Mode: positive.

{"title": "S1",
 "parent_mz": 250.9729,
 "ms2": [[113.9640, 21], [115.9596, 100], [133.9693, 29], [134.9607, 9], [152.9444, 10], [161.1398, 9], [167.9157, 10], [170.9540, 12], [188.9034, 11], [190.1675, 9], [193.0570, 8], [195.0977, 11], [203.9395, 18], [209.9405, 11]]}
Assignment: No confident match or formula. Retention 16.4 min.

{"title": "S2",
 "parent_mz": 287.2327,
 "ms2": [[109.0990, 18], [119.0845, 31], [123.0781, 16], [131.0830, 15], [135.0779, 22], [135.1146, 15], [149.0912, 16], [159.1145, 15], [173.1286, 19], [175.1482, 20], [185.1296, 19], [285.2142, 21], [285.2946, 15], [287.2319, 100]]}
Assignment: Unassigned. Retention 18.9 min.

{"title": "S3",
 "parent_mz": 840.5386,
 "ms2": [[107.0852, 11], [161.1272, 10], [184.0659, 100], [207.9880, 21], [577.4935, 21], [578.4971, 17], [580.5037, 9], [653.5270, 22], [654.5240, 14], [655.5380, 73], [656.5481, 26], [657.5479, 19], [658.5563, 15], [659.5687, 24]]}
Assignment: Small ions: 107.0852 C8H11+. Retention 19.0 min.

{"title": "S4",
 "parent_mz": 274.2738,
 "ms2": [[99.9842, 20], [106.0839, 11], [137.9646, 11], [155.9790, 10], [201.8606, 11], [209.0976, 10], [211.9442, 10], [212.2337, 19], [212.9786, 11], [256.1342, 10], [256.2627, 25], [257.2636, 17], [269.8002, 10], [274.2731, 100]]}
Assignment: Best ion formula, uncertain: C16H36NO2+. Some main peaks are unassigned, so the spectrum may be mixed. Retention 18.0 min.

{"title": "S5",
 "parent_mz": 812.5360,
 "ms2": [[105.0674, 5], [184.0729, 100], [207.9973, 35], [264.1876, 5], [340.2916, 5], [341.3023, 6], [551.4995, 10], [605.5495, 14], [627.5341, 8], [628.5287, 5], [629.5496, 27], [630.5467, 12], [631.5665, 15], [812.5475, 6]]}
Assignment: Best ion formula, uncertain: C44H79NO10P+. Retention 15.6 min.
Peak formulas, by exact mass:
  184.0729: C5H15NO4P+
  341.3023: C21H41O3+
  551.4995: C35H67O4+
  605.5495: C39H73O4+
  627.5341: C41H71O4+
  628.5287: C40H70NO4+
  629.5496: C41H73O4+
  630.5467: C40H72NO4+
  631.5665: C41H75O4+
  812.5475: precursor

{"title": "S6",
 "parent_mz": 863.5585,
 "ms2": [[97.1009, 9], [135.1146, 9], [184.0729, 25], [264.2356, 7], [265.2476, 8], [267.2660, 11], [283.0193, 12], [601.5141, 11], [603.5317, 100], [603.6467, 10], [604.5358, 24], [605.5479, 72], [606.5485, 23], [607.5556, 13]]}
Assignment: Likely formula C45H83O13P ([M+H]+, ion C45H84O13P+). Retention 19.5 min.
Peak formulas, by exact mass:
  97.1009: C7H13+
  267.2660: C18H35O+
  283.0193: C8H12O9P+
  603.5317: C39H71O4+
  605.5479: C39H73O4+

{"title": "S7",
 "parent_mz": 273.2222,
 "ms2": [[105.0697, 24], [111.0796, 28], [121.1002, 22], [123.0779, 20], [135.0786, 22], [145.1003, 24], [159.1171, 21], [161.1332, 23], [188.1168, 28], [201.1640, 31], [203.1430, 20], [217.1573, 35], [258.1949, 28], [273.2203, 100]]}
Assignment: Best ion formula, uncertain: C19H29O+. Retention 18.8 min.
Peak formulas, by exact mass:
  105.0697: C8H9+
  111.0796: C7H11O+
  121.1002: C9H13+
  145.1003: C11H13+
  159.1171: C12H15+
  161.1332: C12H17+
  201.1640: C15H21+ (loss of C4H8O)
  203.1430: C14H19O+ (loss of C5H10)
  217.1573: C15H21O+ (loss of C4H8)

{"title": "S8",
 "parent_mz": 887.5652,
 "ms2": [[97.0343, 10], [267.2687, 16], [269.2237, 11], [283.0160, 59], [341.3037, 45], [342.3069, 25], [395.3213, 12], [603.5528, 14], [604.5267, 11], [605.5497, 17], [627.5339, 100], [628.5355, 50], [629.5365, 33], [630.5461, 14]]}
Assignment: Likely formula C47H83O13P ([M+H]+, ion C47H84O13P+). Class: Glycerophospholipids. Retention 18.2 min.
Peak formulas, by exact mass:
  267.2687: C18H35O+
  269.2237: C20H29+
  283.0160: C15H8O4P+
  341.3037: C21H41O3+
  605.5497: C39H73O4+
  627.5339: C41H71O4+

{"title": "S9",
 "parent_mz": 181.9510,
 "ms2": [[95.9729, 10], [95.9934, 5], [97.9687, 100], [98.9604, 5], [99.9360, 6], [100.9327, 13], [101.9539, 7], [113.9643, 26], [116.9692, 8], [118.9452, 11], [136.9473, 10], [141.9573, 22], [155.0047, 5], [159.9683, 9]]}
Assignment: Likely inorganic or metal-containing ion. Retention 16.6 min.

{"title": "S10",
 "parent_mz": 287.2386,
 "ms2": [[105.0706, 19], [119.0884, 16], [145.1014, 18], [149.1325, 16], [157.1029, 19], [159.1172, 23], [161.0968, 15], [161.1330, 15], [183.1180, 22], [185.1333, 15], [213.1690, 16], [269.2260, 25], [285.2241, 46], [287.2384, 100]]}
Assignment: Best ion formula, uncertain: C20H31O+. Retention 18.8 min.
Peak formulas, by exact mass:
  105.0706: C8H9+
  145.1014: C11H13+
  149.1325: C11H17+
  159.1172: C12H15+
  161.0968: C11H13O+
  161.1330: C12H17+
  185.1333: C14H17+
  269.2260: C20H29+ (loss of H2O)
  287.2384: precursor

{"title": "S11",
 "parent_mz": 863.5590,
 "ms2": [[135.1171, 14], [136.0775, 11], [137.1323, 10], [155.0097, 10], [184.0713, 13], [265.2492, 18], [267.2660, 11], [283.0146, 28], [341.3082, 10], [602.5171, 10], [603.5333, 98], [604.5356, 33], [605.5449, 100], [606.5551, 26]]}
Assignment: Likely formula C45H83O13P ([M+H]+, ion C45H84O13P+). Retention 19.7 min.
Peak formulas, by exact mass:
  135.1171: C10H15+
  137.1323: C10H17+
  155.0097: C3H8O5P+
  267.2660: C18H35O+
  283.0146: C15H8O4P+
  603.5333: C39H71O4+

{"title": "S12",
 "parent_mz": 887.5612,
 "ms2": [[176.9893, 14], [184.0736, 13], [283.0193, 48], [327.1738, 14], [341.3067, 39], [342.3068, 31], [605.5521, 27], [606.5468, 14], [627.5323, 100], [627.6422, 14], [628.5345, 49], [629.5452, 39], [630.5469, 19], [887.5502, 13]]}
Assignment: Likely formula C47H83O13P ([M+H]+, ion C47H84O13P+). Class: Glycerophospholipids. Retention 18.3 min.
Peak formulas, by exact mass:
  283.0193: C8H12O9P+
  341.3067: C21H41O3+
  605.5521: C39H73O4+
  627.5323: C41H71O4+

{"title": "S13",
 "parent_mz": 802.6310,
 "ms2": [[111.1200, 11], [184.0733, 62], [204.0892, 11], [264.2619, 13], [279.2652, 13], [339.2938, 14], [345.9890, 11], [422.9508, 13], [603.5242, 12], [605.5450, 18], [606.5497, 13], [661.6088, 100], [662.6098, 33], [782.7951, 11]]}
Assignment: Best ion formula, uncertain: C45H89NO8P+. Class: Glycerophospholipids. Retention 19.6 min.
Peak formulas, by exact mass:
  184.0733: C5H15NO4P+
  279.2652: C19H35O+
  661.6088: C43H81O4+

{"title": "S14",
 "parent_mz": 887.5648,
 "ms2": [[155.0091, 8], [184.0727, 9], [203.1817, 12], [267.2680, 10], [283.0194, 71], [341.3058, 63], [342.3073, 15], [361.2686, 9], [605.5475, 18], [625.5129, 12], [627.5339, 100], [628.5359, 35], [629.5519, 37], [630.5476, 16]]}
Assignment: Likely formula C47H83O13P ([M+H]+, ion C47H84O13P+). A better scan would help confirm this. Retention 18.8 min.
Peak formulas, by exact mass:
  155.0091: C3H8O5P+
  267.2680: C18H35O+
  283.0194: C8H12O9P+
  341.3058: C21H41O3+
  605.5475: C39H73O4+
  627.5339: C41H71O4+
  629.5519: C41H73O4+

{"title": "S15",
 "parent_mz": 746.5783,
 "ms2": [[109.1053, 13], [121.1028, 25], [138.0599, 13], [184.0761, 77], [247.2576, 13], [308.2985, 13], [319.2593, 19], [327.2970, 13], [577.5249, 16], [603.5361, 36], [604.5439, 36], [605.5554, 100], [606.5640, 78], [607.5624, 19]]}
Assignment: Precursor loses C2H8NO4P to 605.5554. Retention 18.7 min.

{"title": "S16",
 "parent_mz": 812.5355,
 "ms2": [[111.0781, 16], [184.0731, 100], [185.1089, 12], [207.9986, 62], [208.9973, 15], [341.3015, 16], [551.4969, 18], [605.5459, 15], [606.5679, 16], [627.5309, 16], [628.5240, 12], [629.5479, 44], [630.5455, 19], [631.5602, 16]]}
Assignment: A weak lead: PS 38:4, C44H78NO10P, [M+H]+. Retention 15.7 min.
Peak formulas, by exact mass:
  184.0731: C5H15NO4P+
  207.9986: C5H7NO6P+
  341.3015: C21H41O3+
  605.5459: C39H73O4+
  627.5309: C41H71O4+
  629.5479: C41H73O4+
  630.5455: C40H72NO4+

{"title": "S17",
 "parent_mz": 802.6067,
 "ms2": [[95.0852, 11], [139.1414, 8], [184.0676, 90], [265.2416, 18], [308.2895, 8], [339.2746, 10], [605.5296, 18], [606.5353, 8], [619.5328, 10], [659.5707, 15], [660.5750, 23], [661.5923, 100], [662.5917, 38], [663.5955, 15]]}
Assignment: Precursor loses C2H8NO4P to 661.5923. Small ions: 95.0852 C7H11+. Retention 19.0 min.

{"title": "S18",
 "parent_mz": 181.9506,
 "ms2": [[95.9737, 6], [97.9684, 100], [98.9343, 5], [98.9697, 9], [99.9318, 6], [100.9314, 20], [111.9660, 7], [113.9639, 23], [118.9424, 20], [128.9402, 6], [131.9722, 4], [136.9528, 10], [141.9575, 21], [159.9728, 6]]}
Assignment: Likely inorganic or metal-containing ion. Retention 16.9 min.

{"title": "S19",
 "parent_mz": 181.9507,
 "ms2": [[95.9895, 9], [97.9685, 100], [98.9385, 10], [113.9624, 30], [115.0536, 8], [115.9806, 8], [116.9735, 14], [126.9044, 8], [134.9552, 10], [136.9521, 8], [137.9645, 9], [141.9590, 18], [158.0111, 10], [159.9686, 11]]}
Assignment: Likely inorganic or metal-containing ion. A better scan would help confirm this. Retention 16.4 min.

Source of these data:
Mass spectrometer: maXis
Sample: run type: blank; method: aqueous extract, maXis
Dataset: Human dataset
